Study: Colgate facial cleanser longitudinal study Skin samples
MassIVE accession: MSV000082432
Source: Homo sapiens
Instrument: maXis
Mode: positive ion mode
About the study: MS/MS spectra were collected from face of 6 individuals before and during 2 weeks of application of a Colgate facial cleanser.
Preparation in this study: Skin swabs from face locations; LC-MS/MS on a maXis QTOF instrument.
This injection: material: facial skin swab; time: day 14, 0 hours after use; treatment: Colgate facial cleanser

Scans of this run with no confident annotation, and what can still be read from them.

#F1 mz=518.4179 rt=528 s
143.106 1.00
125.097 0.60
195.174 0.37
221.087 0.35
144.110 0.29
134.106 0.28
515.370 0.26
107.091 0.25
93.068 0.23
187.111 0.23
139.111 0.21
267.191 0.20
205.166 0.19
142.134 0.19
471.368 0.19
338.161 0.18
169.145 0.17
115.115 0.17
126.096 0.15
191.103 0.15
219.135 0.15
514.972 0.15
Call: Ion formula probably C32H56NO4+.

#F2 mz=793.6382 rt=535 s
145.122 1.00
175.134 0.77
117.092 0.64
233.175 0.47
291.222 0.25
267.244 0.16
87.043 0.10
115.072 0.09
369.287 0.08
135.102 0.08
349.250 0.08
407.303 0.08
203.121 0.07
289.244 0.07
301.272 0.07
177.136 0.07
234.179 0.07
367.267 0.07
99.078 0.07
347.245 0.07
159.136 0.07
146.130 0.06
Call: Fragments with one fitting formula: 146.130 C6H16N3O+, 135.102 C6H15O3+, 117.092 C6H13O2+.

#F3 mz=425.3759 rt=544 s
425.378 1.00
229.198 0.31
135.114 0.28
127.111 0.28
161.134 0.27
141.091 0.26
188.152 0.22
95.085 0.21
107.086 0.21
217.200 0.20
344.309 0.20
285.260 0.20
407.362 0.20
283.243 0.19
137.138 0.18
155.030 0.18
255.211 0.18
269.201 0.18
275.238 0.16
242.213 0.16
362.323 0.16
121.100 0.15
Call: Ion formula probably C30H49O+.

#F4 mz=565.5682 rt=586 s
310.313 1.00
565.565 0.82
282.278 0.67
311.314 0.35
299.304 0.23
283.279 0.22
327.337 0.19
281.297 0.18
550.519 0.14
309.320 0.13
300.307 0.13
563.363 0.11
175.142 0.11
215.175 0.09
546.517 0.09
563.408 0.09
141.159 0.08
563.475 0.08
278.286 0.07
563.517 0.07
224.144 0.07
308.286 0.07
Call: Ion formula probably C36H73N2O2+.
Ranked candidates for C36H72N2O2 [M+H]+: N-[2-(hexadecanoylamino)ethyl]octadecanamide, CCCCCCCCCCCCCCCCCC(=O)NCCNC(=O)CCCCCCCCCCCCCCC, p=0.29; N-[4-(hexadecanoylamino)butyl]hexadecanamide, CCCCCCCCCCCCCCCC(=O)NCCCCNC(=O)CCCCCCCCCCCCCCC, p=0.06; none of these, p=0.65
Peak assignments: 565.565 precursor; 327.337 C20H43N2O+; 310.313 C20H40NO+; 299.304 C18H39N2O+; 282.278 C18H36NO+; 281.297 C18H37N2+; 278.286 C19H36N+; 215.175 C11H23N2O2+

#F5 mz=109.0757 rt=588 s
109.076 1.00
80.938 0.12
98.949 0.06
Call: Ion formula probably C6H9N2+. This scan alone may not settle the call.

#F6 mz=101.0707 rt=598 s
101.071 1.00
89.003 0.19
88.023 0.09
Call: Ion formula probably C4H9N2O+. This scan alone may not settle the call.
